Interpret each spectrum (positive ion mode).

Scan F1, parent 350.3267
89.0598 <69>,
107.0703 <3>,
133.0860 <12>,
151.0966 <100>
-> [M+NH4]+ of C19H40O4; a weak lead is 2-[2-(2-tridecoxyethoxy)ethoxy]ethanol, CCCCCCCCCCCCCOCCOCCOCCO or something close to it. Class: Organooxygen compounds. Confidence 0.50. Retention time: 670 s.
Ranked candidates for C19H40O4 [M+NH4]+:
  2-[2-(2-tridecoxyethoxy)ethoxy]ethanol, CCCCCCCCCCCCCOCCOCCOCCO: 50%
  2-[2-(2-tridecan-2-yloxyethoxy)ethoxy]ethanol, CCCCCCCCCCCC(C)OCCOCCOCCO: 9%
  other: 41%
Peak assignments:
  151.0966 C6H15O4+ (loss of C13H29N)

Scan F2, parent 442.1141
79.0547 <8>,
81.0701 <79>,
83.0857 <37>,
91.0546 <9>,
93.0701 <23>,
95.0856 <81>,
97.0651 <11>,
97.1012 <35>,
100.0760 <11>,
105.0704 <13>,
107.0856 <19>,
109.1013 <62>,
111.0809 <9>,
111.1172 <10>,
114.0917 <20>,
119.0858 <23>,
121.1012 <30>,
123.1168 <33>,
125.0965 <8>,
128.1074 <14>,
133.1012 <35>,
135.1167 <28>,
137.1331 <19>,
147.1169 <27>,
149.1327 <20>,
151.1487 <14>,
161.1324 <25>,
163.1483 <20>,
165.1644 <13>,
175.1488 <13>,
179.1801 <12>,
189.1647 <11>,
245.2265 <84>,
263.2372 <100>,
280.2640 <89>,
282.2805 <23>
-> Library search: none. No confident formula. Fragments with one fitting formula: 163.1483 C12H19+, 161.1324 C12H17+, 151.1487 C11H19+, 149.1327 C11H17+, 147.1169 C11H15+, 135.1167 C10H15+, 133.1012 C10H13+, 128.1074 C7H14NO+, 125.0965 C8H13O+, 123.1168 C9H15+, 121.1012 C9H13+, 119.0858 C9H11+, 114.0917 C6H12NO+, 111.1172 C8H15+, 111.0809 C7H11O+, 109.1013 C8H13+, 107.0856 C8H11+, 105.0704 C8H9+, 100.0760 C5H10NO+, 97.1012 C7H13+, 97.0651 C6H9O+, 95.0856 C7H11+, 93.0701 C7H9+, 91.0546 C7H7+, 83.0857 C6H11+, 81.0701 C6H9+, 79.0547 C6H7+. Retention time: 676 s.

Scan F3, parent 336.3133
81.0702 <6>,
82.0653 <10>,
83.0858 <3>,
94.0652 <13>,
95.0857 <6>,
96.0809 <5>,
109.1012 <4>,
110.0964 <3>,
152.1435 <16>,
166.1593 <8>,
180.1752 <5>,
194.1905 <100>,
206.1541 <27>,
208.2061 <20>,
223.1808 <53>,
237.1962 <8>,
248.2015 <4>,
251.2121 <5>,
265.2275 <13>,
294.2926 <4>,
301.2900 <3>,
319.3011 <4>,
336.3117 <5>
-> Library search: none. No confident formula. Fragments with one fitting formula: 96.0809 C6H10N+, 95.0857 C7H11+, 94.0652 C6H8N+, 82.0653 C5H8N+, 81.0702 C6H9+. Retention time: 676 s.

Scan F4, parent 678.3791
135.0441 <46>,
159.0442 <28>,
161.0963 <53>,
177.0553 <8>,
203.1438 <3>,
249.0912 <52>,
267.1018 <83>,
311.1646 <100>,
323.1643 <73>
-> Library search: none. Formula candidates: C43H52NO6+ (85% of fragment height). Top candidate: [M+H]+ of C43H51NO6. Under C43H52NO6+: main product ions: 323.1643 C21H23O3+, 311.1646 C20H23O3+, 267.1018 C17H15O3+, 249.0912 C17H13O2+, 177.0553 C10H9O3+, 161.0963 C11H13O+, 159.0442 C10H7O2+, 135.0441 C8H7O2+. Retention time: 678 s.

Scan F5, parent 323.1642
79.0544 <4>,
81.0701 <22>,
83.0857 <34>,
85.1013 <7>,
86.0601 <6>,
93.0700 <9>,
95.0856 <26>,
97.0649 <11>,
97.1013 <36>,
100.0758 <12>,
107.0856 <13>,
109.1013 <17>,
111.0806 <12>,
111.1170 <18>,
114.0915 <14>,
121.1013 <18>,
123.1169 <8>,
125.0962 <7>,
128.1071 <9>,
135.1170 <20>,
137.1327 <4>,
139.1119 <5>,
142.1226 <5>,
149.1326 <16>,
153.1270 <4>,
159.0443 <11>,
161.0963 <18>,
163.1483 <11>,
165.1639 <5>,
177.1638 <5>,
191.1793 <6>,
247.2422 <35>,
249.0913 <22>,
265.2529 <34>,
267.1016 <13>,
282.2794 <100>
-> Ion formula probably C21H23O3+. This scan alone may not settle the call. Confidence 0.76. Retention time: 679 s.
Peak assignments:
  81.0701 C6H9+
  83.0857 C6H11+
  85.1013 C6H13+
  93.0700 C7H9+
  95.0856 C7H11+
  97.0649 C6H9O+
  97.1013 C7H13+
  107.0856 C8H11+
  109.1013 C8H13+
  111.0806 C7H11O+
  111.1170 C8H15+
  121.1013 C9H13+
  123.1169 C9H15+
  125.0962 C8H13O+ (loss of C13H10O2)
  135.1170 C10H15+ (loss of C11H8O3)
  137.1327 C10H17+ (loss of C11H6O3)
  139.1119 C9H15O+ (loss of C12H8O2)
  149.1326 C11H17+ (loss of C10H6O3)
  153.1270 C10H17O+ (loss of C11H6O2)
  159.0443 C10H7O2+ (loss of C11H16O)
  161.0963 C11H13O+ (loss of C10H10O2)
  249.0913 C17H13O2+ (loss of C4H10O)
  267.1016 C17H15O3+ (loss of C4H8)

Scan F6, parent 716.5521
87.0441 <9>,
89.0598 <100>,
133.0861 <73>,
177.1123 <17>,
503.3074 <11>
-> C36H78NO12+; most likely C36H74O12 as [M+NH4]+. No structure assigned. Class: Organooxygen compounds. Confidence 0.77. Retention time: 679 s.
Ranked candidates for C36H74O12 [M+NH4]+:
  CCCCCCCCCCCCCCOCCOCCOCCOCCOCCOCCOCCOCCOCCOCCOCCO: 46%
  other: 54%
Peak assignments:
  87.0441 C4H7O2+
  89.0598 C4H9O2+
  133.0861 C6H13O3+
  177.1123 C8H17O4+
  503.3074 C22H47O12+

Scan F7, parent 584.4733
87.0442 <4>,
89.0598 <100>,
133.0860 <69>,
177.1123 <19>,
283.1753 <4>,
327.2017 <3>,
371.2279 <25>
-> [M+NH4]+ of C30H62O9; a weak lead is CCCCCCCCCCCCCCOCCOCCOCCOCCOCCOCCOCCOCCO or something close to it. Class: Organooxygen compounds. Confidence 0.60. Retention time: 680 s.
Ranked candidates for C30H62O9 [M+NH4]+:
  CCCCCCCCCCCCCCOCCOCCOCCOCCOCCOCCOCCOCCO: 60%
  other: 40%
Peak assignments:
  87.0442 C4H7O2+
  89.0598 C4H9O2+
  133.0860 C6H13O3+
  177.1123 C8H17O4+
  371.2279 C16H35O9+

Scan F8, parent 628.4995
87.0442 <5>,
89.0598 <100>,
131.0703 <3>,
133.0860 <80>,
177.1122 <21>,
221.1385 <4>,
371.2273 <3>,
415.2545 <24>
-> [M+NH4]+ of C32H66O10; a weak lead is CCCCCCCCCCCCCCOCCOCCOCCOCCOCCOCCOCCOCCOCCO or something close to it. Class: Organooxygen compounds. Confidence 0.66. Retention time: 680 s.
Ranked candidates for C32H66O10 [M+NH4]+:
  CCCCCCCCCCCCCCOCCOCCOCCOCCOCCOCCOCCOCCOCCO: 66%
  other: 34%
Peak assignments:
  87.0442 C4H7O2+
  89.0598 C4H9O2+
  133.0860 C6H13O3+
  177.1122 C8H17O4+
  221.1385 C10H21O5+
  415.2545 C18H39O10+

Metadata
Source given for the study: environmental samples
Acquired on: Q Exactive
Study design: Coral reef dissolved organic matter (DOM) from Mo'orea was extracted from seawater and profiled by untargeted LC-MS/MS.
Setting: coral reef, Mo'orea
Material: seawater DOM (PPL extract)
Method: Q Exactive LC-MS/MS, PPL extract
Title: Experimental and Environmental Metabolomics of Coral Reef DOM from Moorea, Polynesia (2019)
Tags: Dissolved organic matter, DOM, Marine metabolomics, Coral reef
